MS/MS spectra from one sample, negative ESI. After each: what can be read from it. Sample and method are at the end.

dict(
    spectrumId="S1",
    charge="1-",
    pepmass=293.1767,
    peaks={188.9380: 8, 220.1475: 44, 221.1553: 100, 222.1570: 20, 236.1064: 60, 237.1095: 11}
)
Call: [M-H]- of C17H26O4; a weak lead is CC(C)(C)C1=CC(O)(CCC(=O)O)C=C(C(C)(C)C)C1=O or something close to it. (p = 0.51). Retention 13.7 min.
Candidates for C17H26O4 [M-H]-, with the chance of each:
CC(C)(C)C1=CC(O)(CCC(=O)O)C=C(C(C)(C)C)C1=O (0.33)
2-(3,5-ditert-butyl-4-hydroxyphenoxy)propanoic acid, CC(Oc1cc(C(C)(C)C)c(O)c(C(C)(C)C)c1)C(=O)O (0.10)
other (0.57)
Peaks:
236.1064 C13H16O4-•
221.1553 C14H21O2- loss of C3H4O2
220.1475 C14H20O2-•

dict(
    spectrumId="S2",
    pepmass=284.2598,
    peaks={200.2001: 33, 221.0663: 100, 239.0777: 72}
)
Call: Ion formula probably C17H34NO2-. This scan alone may not settle the call. Much of the strong signal is not assigned to this ion. Retention 11.3 min.

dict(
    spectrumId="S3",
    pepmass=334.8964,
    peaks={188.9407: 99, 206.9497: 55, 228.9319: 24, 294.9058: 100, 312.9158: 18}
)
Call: Likely inorganic or metal-containing ion. (p = 0.80). Retention 12.1 min.

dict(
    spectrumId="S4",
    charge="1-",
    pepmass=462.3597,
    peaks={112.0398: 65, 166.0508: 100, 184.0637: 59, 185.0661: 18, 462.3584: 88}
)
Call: Ion formula probably C28H48NO4-. (p = 0.57). Retention 11.0 min.
Peaks:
462.3584 precursor
166.0508 C8H8NO3-
112.0398 C5H6NO2-

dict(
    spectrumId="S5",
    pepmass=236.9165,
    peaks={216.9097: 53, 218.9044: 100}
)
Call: Likely inorganic or metal-containing ion. This scan alone may not settle the call. (p = 0.78). Retention 11.7 min.

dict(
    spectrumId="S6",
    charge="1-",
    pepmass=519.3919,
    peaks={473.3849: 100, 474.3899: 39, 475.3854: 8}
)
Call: Ion formula probably C28H55O8-. (p = 0.72). Retention 11.0 min.
Peaks:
473.3849 C27H53O6- loss of CH2O2

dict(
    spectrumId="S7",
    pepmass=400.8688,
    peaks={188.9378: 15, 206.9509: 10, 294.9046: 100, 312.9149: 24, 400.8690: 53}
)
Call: Likely inorganic or metal-containing ion. (p = 0.80). Retention 12.2 min.

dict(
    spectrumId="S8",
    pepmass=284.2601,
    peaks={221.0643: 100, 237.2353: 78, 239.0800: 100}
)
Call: Ion formula probably C17H34NO2-. Much of the strong signal is not assigned to this ion. Retention 11.4 min.

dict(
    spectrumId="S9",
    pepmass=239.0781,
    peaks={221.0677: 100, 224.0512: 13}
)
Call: Likely formula C8H16O8 ([M-H]-, ion C8H15O8-). This scan alone may not settle the call. (p = 0.77). Retention 13.7 min.
Candidates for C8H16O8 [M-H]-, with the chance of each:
3,4,5,6,7,8-hexahydroxyoctanoic acid, O=C(O)CC(O)C(O)C(O)C(O)C(O)CO (0.05)
cyclooctane-1,2,3,4,5,6,7,8-octol, OC1C(O)C(O)C(O)C(O)C(O)C(O)C1O (0.05)
2,4,5,6,7,8-hexahydroxyoctanoic acid, O=C(O)C(O)CC(O)C(O)C(O)C(O)CO (in silico) (0.03)
other (0.87)
Peaks:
221.0677 C8H13O7- loss of H2O

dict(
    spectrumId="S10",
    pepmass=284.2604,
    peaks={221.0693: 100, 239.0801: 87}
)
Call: Ion formula probably C17H34NO2-. This scan alone may not settle the call. Much of the strong signal is not assigned to this ion. Retention 11.4 min.

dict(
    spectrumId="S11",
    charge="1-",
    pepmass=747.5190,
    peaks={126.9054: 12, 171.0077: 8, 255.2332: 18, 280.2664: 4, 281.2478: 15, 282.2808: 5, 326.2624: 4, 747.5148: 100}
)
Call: Likely formula C40H77O10P ([M-H]-, ion C40H76O10P-). Likely class: Glycerophospholipids. (p = 0.77). Retention 10.8 min.
Peaks:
747.5148 precursor
326.2624 C23H34O-•
281.2478 C18H33O2-
255.2332 C16H31O2-

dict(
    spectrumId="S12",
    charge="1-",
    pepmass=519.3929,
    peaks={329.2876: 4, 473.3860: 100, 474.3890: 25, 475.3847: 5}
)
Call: Ion formula probably C28H55O8-. This scan alone may not settle the call. (p = 0.80). Retention 11.0 min.
Peaks:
473.3860 C27H53O6- loss of CH2O2

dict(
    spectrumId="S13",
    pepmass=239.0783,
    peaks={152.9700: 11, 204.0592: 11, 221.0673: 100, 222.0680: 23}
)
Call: Likely formula C8H16O8 ([M-H]-, ion C8H15O8-). This scan alone may not settle the call. (p = 0.78). Retention 13.7 min.
Peaks:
221.0673 C8H13O7- loss of H2O

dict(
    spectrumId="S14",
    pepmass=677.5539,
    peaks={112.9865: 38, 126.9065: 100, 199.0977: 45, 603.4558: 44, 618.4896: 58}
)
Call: Likely inorganic or metal-containing ion. This scan alone may not settle the call. (p = 0.78). Retention 10.8 min.

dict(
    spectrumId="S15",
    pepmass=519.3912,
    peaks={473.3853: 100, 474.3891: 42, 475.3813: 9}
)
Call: Ion formula probably C28H55O8-. (p = 0.72). Retention 11.1 min.
Peaks:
473.3853 C27H53O6- loss of CH2O2

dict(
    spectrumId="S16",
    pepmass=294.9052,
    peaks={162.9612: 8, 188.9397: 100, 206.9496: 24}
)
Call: Likely inorganic or metal-containing ion. (p = 0.80). Retention 12.1 min.

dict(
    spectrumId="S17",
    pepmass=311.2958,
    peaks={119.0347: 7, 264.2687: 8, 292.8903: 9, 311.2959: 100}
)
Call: Composition C20H39O2-; not identified further. Retention 11.1 min.

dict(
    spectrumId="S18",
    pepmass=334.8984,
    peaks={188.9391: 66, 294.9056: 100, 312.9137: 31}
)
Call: Likely inorganic or metal-containing ion. (p = 0.80). Retention 12.0 min.

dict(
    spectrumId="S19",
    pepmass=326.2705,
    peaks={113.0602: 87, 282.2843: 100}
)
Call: Composition C19H36NO3-; not identified further. This scan alone may not settle the call. Retention 10.9 min.

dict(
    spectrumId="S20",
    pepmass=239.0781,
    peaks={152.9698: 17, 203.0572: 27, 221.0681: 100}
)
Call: Composition C8H15O8-; not identified further. This scan alone may not settle the call. Retention 13.6 min.

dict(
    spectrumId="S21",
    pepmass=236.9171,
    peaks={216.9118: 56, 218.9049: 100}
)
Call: Likely inorganic or metal-containing ion. This scan alone may not settle the call. (p = 0.77). Retention 11.6 min.

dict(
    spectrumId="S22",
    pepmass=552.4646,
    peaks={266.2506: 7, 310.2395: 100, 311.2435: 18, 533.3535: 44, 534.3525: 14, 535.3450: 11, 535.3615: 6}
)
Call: [M-H]- of C33H63NO5; a weak lead is CC(C)CCCCCCCCCCCC(=O)OC(CCCCCCCCCCC(C)C)CC(=O)NCC(=O)O or something close to it. Likely class: Carboxylic acids and derivatives. (p = 0.52). Retention 11.0 min.
Candidates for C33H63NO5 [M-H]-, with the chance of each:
Topostin B-553, CCCCCCCCCCCCCC(CC(=O)NCC(=O)O)OC(=O)CCCCCCCCCCCC(C)C (0.08)
NAGly 15:0/16:0, CCCCCCCCCCCCCCC(=O)OC(CCCCCCCC)CCCCCCC(=O)NCC(=O)O (0.07)
CC(C)CCCCCCCCCCCC(=O)OC(CCCCCCCCCCC(C)C)CC(=O)NCC(=O)O (0.05)
other (0.80)
Peaks:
310.2395 C18H32NO3-

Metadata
Species: Asparagopsis taxiformis
Mass spectrometer: Bruker timsTOF
Study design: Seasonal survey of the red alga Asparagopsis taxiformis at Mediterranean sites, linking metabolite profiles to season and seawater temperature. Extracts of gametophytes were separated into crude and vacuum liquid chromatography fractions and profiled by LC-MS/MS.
Material: gametophyte thalli
Extract: crude extract
Sampling year: 2023
Time: Winter
Run details: site: Bat galim
Title: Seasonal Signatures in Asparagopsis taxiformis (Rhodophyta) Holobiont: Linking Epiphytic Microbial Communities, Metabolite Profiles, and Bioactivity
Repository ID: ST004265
